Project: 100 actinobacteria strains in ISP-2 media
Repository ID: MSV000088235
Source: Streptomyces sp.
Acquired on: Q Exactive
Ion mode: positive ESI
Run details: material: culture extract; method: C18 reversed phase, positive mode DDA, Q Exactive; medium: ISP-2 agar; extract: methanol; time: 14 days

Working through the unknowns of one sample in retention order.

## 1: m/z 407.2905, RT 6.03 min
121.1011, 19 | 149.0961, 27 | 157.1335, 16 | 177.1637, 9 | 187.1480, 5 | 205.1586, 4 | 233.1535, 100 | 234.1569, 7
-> Formula candidates: C23H39N2O4+, score 0.84. The first would be C23H38N2O4 as [M+H]+. Under C23H39N2O4+: assigned ions: 233.1535 C15H21O2+, 205.1586 C14H21O+, 187.1480 C14H19+, 177.1637 C13H21+, 157.1335 C8H17N2O+, 149.0961 C10H13O+, 121.1011 C9H13+.

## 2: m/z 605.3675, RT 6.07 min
123.0804, 31 | 125.0234, 20 (C6H5O3+) | 141.0546, 57 (C7H9O3+) | 145.1011, 18 (C11H13+) | 175.1118, 18 (C12H15O+) | 219.1740, 19 (C15H23O+) | 221.0808, 100 (C12H13O4+) | 239.0913, 91 (C12H15O5+) | 245.1171, 17 (C15H17O3+) | 247.1329, 57 (C15H19O3+)
263.1277, 28 (C15H19O4+) | 315.1592, 44 (C19H23O4+) | 323.1638, 23 (C21H23O3+) | 397.1620, 43
-> Ion formula probably C34H53O9+.

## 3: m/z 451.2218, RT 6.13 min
113.0596, 4 (C6H9O2+) | 115.0543, 6 (C9H7+) | 117.0699, 100 (C9H9+) | 119.0855, 19 (C9H11+) | 123.0804, 16 | 134.0599, 5 (C8H8NO+) | 135.0804, 8 (C9H11O+) | 145.0648, 42 (C10H9O+) | 146.0601, 7 (C9H8NO+) | 147.0802, 5 (C10H11O+)
163.0755, 4 (C10H11O2+) | 174.0914, 14 (C11H12NO+) | 202.0863, 9 (C12H12NO2+) | 216.1024, 6 (C13H14NO2+)
-> Ion C26H31N2O5+, likely [M+H]+ of C26H30N2O5; structure open.

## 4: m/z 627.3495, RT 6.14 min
113.0597, 1 (C6H9O2+) | 123.0803, 2 | 162.0288, 1 | 287.1255, 8 (C15H20NaO4+) | 301.2374, 1 (C17H33O4+) | 363.2142, 3 (C19H32NaO5+) | 399.1780, 3 (C21H28NaO6+) | 443.2038, 17 (C23H32NaO7+ loss of C11H20O2) | 444.2077, 2 | 483.2352, 1 (C26H36NaO7+ loss of C8H16O2)
565.3487, 1 (C33H50NaO6+ loss of CH2O3) | 591.3289, 2 | 609.3350, 1 | 627.3505, 100 (precursor)
-> Ion formula probably C34H52NaO9+.

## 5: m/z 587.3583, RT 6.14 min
107.0854, 25 (C8H11+) | 109.1012, 74 (C8H13+) | 123.0805, 35 | 123.1170, 23 (C9H15+) | 125.0235, 24 (C6H5O3+) | 141.0546, 79 (C7H9O3+) | 145.1010, 19 (C11H13+) | 195.1379, 100 (C12H19O2+) | 205.1588, 36 (C14H21O+) | 221.0808, 24 (C12H13O4+)
245.1175, 23 (C15H17O3+) | 247.1329, 72 (C15H19O3+) | 263.1278, 89 (C15H19O4+) | 315.1588, 20 (C19H23O4+)
-> Ion formula probably C34H51O8+. This ion alone may not settle the call.

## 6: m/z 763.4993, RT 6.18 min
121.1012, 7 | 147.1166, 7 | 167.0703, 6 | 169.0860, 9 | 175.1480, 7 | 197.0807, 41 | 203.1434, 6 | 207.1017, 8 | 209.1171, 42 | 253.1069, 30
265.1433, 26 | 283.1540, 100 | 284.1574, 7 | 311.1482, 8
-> By mass alone: 147.1166 C11H15+, 121.1012 C9H13+.

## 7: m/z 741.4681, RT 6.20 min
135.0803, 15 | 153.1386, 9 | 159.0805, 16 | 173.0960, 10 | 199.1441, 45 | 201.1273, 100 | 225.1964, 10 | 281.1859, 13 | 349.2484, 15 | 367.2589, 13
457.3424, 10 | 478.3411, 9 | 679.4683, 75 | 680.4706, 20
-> By mass alone: 153.1386 C9H17N2+, 135.0803 C9H11O+. Formula candidates: C42H65N2O9+, score 0.19.

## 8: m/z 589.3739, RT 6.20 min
107.0855, 61 (C8H11+) | 109.1012, 62 (C8H13+) | 123.1168, 33 (C9H15+) | 127.0390, 45 (C6H7O3+) | 127.1117, 53 (C8H15O+) | 167.1431, 93 (C11H19O+) | 171.1168, 36 (C13H15+) | 179.1067, 46 (C11H15O2+) | 185.1325, 21 (C14H17+) | 219.1380, 74 (C14H19O2+)
231.1380, 58 (C15H19O2+) | 249.1486, 42 (C15H21O3+) | 305.2111, 100 (C19H29O3+) | 323.2215, 34 (C19H31O4+)
-> Ion formula probably C34H53O8+.

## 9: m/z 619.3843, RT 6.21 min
105.0699, 44 (C8H9+) | 107.0855, 31 (C8H11+) | 123.0804, 50 | 131.0855, 30 (C10H11+) | 145.1011, 36 (C11H13+) | 153.0546, 33 (C8H9O3+) | 155.0702, 55 (C8H11O3+) | 175.1117, 33 (C12H15O+) | 235.0965, 85 (C13H15O4+) | 253.1071, 100 (C13H17O5+)
261.1485, 90 (C16H21O3+) | 277.1437, 48 (C16H21O4+) | 279.1225, 45 (C15H19O5+) | 329.1750, 55 (C20H25O4+)
-> Ion formula probably C35H55O9+.

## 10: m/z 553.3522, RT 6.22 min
107.0854, 40 (C8H11+) | 109.1012, 66 (C8H13+) | 121.1011, 21 (C9H13+) | 123.0802, 24 | 123.1167, 47 (C9H15+) | 127.0389, 100 (C6H7O3+) | 133.1010, 21 (C10H13+) | 135.0804, 19 (C9H11O+) | 135.1167, 16 (C10H15+) | 151.1117, 28 (C10H15O+)
159.1169, 17 (C12H15+) | 171.1168, 24 (C13H15+) | 173.1327, 17 (C13H17+) | 189.1271, 22 (C13H17O+)
-> Ion formula probably C34H49O6+.

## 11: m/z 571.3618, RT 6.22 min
107.0855, 40 (C8H11+) | 109.1012, 51 (C8H13+) | 123.1168, 41 (C9H15+) | 127.0389, 100 (C6H7O3+) | 127.1118, 30 (C8H15O+) | 145.1013, 25 (C11H13+) | 151.1117, 31 (C10H15O+) | 171.1169, 50 (C13H15+) | 201.1274, 30 (C14H17O+) | 231.1379, 28 (C15H19O2+)
249.1488, 29 (C15H21O3+) | 343.1897, 46 (C21H27O4+) | 429.2608, 29 | 527.3342, 32
-> Ion formula probably C34H51O7+.

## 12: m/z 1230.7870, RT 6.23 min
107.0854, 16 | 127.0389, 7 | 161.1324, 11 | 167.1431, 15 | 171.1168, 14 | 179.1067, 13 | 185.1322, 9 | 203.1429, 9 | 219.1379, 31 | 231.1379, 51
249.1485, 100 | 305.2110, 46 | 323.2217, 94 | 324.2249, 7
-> By mass alone: 171.1168 C13H15+, 167.1431 C11H19O+, 161.1324 C12H17+, 127.0389 C6H7O3+, 107.0854 C8H11+.

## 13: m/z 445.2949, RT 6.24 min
107.0856, 44 (C8H11+) | 109.1012, 100 (C8H13+) | 111.0804, 40 (C7H11O+) | 123.0803, 42 | 123.1167, 79 (C9H15+) | 145.1012, 29 (C11H13+) | 151.1118, 36 (C10H15O+) | 167.1430, 54 (C11H19O+) | 171.1168, 38 (C13H15+) | 179.1067, 30 (C11H15O2+)
189.1273, 36 (C13H17O+) | 197.1323, 33 (C15H17+) | 199.1116, 26 (C14H15O+) | 217.1222, 40 (C14H17O2+)
-> Ion formula probably C27H41O5+.

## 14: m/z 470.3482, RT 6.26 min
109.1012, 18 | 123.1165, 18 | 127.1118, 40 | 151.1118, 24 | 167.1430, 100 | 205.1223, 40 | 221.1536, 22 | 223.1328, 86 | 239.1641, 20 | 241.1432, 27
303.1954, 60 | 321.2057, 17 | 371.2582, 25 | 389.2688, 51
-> By mass alone: 167.1430 C11H19O+, 151.1118 C10H15O+, 127.1118 C8H15O+, 123.1165 C9H15+, 109.1012 C8H13+. Formula candidates: C26H48NO6+, score 0.46.

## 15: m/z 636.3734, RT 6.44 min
109.1012, 89 (C8H13+) | 121.1011, 19 (C9H13+) | 123.0804, 21 | 123.1167, 29 (C9H15+) | 127.1117, 100 (C8H15O+) | 151.1117, 22 (C10H15O+) | 193.1587, 91 (C13H21O+) | 231.1015, 55 (C14H15O3+) | 233.1172, 28 (C14H17O3+) | 243.1015, 55 (C15H15O3+)
261.1118, 28 (C15H17O4+) | 305.2109, 80 (C19H29O3+) | 327.1591, 18 (C20H23O4+) | 621.2125, 34
-> Ion formula probably C34H54NO10+.

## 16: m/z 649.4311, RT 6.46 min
119.0855, 26 (C9H11+) | 147.1168, 56 (C11H15+) | 167.0702, 100 (C9H11O3+) | 169.0859, 69 (C9H13O3+) | 185.1324, 28 (C14H17+) | 197.0809, 28 (C10H13O4+) | 223.1328, 32 (C13H19O3+) | 225.1121, 32 (C12H17O4+) | 251.1278, 57 (C14H19O4+) | 265.1435, 41 (C15H21O4+)
277.1433, 34 (C16H21O4+) | 353.2111, 26 (C23H29O3+) | 371.2216, 54 (C23H31O4+) | 389.2322, 63 (C23H33O5+)
-> Ion formula probably C37H61O9+.

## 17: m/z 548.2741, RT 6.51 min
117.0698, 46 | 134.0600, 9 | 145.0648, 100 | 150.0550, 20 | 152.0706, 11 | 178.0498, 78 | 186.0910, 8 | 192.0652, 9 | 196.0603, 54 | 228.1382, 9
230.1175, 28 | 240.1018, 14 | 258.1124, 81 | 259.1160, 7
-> By mass alone: 152.0706 C8H10NO2+, 117.0698 C9H9+. Formula candidates: C31H38N3O6+, score 0.16.

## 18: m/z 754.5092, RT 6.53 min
109.1012, 54 (C8H13+) | 121.1011, 36 (C9H13+) | 125.0961, 32 (C8H13O+) | 133.1012, 38 (C10H13+) | 137.0960, 36 (C9H13O+) | 149.1326, 48 (C11H17+) | 165.1275, 34 (C11H17O+) | 167.1430, 54 (C11H19O+) | 185.1535, 37 (C11H21O2+) | 207.1742, 49 (C14H23O+)
225.1848, 100 (C14H25O2+) | 293.1745, 35 (C17H25O4+) | 355.2629, 62 (C24H35O2+) | 373.2738, 54 (C24H37O3+)
-> Ion formula probably C41H72NO11+.

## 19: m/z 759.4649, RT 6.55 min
247.1304, 4 (C13H20NaO3+) | 265.1045, 6 (C12H18NaO5+) | 351.1779, 12 (C17H28NaO6+) | 413.2670, 6 | 431.2767, 26 (C24H40NaO5+) | 517.2755, 4 (C27H42NaO8+) | 517.3497, 6 (C29H50NaO6+) | 545.3455, 7 | 575.3192, 65 | 576.3234, 10
631.4200, 7 | 741.4552, 33 (C41H66NaO10+ loss of H2O) | 742.4579, 9 | 759.4654, 100 (precursor)
-> Ion formula probably C41H68NaO11+.

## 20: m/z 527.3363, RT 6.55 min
107.0855, 14 (C8H11+) | 109.1012, 12 (C8H13+) | 113.0597, 11 (C6H9O2+) | 123.0804, 13 | 123.1168, 17 (C9H15+) | 135.0803, 9 (C9H11O+) | 147.1167, 9 (C11H15+) | 159.1168, 11 (C12H15+) | 163.0754, 9 (C10H11O2+) | 163.1117, 10 (C11H15O+)
175.1117, 10 (C12H15O+) | 177.1273, 29 (C12H17O+) | 205.1223, 100 (C13H17O2+) | 287.2003, 16 (C19H27O2+)
-> [M+H]+ of C32H46O6; a weak lead is leptomycin A, CC(C=CC1OC(=O)C=CC1C)=CC(C)CC=CC(C)=CC(C)C(=O)C(C)C(O)C(C)CC(C)=CC(=O)O or something close to it.

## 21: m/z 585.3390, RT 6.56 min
123.0803, 4 | 245.1156, 4 (C13H18NaO3+) | 357.2034, 9 (C20H30NaO4+) | 363.2138, 21 (C19H32NaO5+) | 364.2199, 4 | 383.1838, 5 (C21H28NaO5+) | 401.1935, 27 (C21H30NaO6+ loss of C11H20O2) | 485.3232, 9 (C28H46NaO5+ loss of C4H4O3) | 499.3408, 4 | 523.3392, 3 (C31H48NaO5+ loss of CH2O3)
541.3496, 19 (C31H50NaO6+ loss of CO2) | 542.3531, 3 | 567.3296, 14 (C32H48NaO7+ loss of H2O) | 585.3396, 100 (precursor)
-> Ion formula probably C32H50NaO8+.

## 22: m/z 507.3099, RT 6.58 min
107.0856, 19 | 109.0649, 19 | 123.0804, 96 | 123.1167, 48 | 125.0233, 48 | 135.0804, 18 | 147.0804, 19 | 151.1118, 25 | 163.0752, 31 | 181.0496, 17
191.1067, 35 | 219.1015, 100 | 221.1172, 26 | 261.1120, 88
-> Formula candidates: C32H43O5+, score 0.85. Under C32H43O5+: main product ions: 261.1120 C15H17O4+, 221.1172 C13H17O3+, 219.1015 C13H15O3+, 191.1067 C12H15O2+, 181.0496 C9H9O4+, 163.0752 C10H11O2+, 151.1118 C10H15O+, 147.0804 C10H11O+, 135.0804 C9H11O+, 125.0233 C6H5O3+, 123.1167 C9H15+, 109.0649 C7H9O+, 107.0856 C8H11+.

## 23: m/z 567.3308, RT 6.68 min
107.0855, 18 (C8H11+) | 119.0855, 17 (C9H11+) | 121.1011, 15 (C9H13+) | 123.0803, 33 | 125.0960, 27 (C8H13O+) | 145.1011, 15 (C11H13+) | 157.1011, 20 (C12H13+) | 161.0959, 25 (C11H13O+) | 175.0753, 19 (C11H11O2+) | 177.0545, 78 (C10H9O3+)
179.0700, 19 (C10H11O3+) | 187.0751, 23 (C12H11O2+) | 227.1065, 100 (C15H15O2+) | 245.1170, 24 (C15H17O3+)
-> Ion C34H47O7+, likely [M+H]+ of C34H46O7; structure open.

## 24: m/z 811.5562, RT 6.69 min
109.1011, 19 (C8H13+) | 123.1167, 21 (C9H15+) | 133.1010, 17 (C10H13+) | 147.1167, 18 (C11H15+) | 149.1323, 18 (C11H17+) | 161.1324, 18 (C12H17+) | 177.1637, 20 (C13H21+) | 187.1480, 39 (C14H19+) | 205.1586, 49 (C14H21O+) | 207.1742, 18 (C14H23O+)
223.1692, 100 (C14H23O2+) | 293.1745, 17 (C17H25O4+) | 309.2421, 19 (C19H33O3+) | 387.2893, 19 (C25H39O3+)
-> Ion formula probably C45H79O12+.

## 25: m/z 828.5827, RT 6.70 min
109.1011, 17 (C8H13+) | 123.1167, 16 (C9H15+) | 149.1324, 16 (C11H17+) | 177.1636, 15 (C13H21+) | 187.1479, 26 (C14H19+) | 205.1586, 37 (C14H21O+) | 207.1742, 17 (C14H23O+) | 223.1692, 100 (C14H23O2+) | 225.1848, 25 (C14H25O2+) | 293.1744, 19 (C17H25O4+)
309.2421, 27 (C19H33O3+) | 337.2371, 25 (C20H33O4+) | 387.2892, 18 (C25H39O3+) | 515.3366, 19
-> Ion C45H82NO12+, likely [M+NH4]+ of C45H78O12; structure open. Class: Macrolides and analogues.

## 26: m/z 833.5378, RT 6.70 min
321.2032, 8 (C17H30NaO4+) | 351.1774, 5 (C17H28NaO6+) | 487.3400, 12 | 505.3496, 41 (C28H50NaO6+) | 506.3520, 5 | 591.3504, 8 | 591.4221, 6 (C33H60NaO7+) | 619.4180, 9 | 649.3919, 72 | 650.3942, 12
705.4911, 8 | 815.5273, 53 (C45H76NaO11+ loss of H2O) | 816.5313, 13 | 833.5382, 100 (precursor)
-> Ion formula probably C45H78NaO12+. This ion alone may not settle the call.

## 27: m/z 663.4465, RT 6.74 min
119.0856, 35 (C9H11+) | 123.0803, 32 | 147.1168, 51 (C11H15+) | 181.0859, 100 (C10H13O3+) | 183.1015, 74 (C10H15O3+) | 203.1429, 36 (C14H19O+) | 211.0963, 38 (C11H15O4+) | 237.1484, 27 (C14H21O3+) | 239.1275, 36 (C13H19O4+) | 265.1433, 63 (C15H21O4+)
279.1591, 49 (C16H23O4+) | 367.2269, 30 | 385.2372, 78 (C24H33O4+) | 403.2477, 72 (C24H35O5+)
-> Ion formula probably C38H63O9+.

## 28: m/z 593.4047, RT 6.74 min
109.1011, 20 (C8H13+) | 119.0856, 21 (C9H11+) | 121.1012, 29 (C9H13+) | 131.0855, 67 (C10H11+) | 145.1012, 45 (C11H13+) | 147.1168, 37 (C11H15+) | 149.1325, 24 (C11H17+) | 159.1169, 28 (C12H15+) | 167.1430, 22 (C11H19O+) | 169.0859, 27 (C9H13O3+)
185.1325, 38 (C14H17+) | 297.1849, 36 (C20H25O2+) | 315.1955, 100 (C20H27O3+) | 333.2060, 41 (C20H29O4+)
-> Ion C34H57O8+, likely [M+H]+ of C34H56O8; structure open.

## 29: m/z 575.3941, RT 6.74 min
107.0855, 37 (C8H11+) | 119.0855, 47 (C9H11+) | 121.1012, 40 (C9H13+) | 123.0805, 35 | 125.0960, 34 (C8H13O+) | 131.0855, 83 (C10H11+) | 133.1011, 41 (C10H13+) | 145.1011, 100 (C11H13+) | 147.1168, 47 (C11H15+) | 159.1168, 46 (C12H15+)
169.0858, 39 (C9H13O3+) | 173.1324, 36 (C13H17+) | 185.1324, 71 (C14H17+) | 315.1954, 67 (C20H27O3+)
-> Ion C34H55O7+, likely [M+H]+ of C34H54O7; structure open.
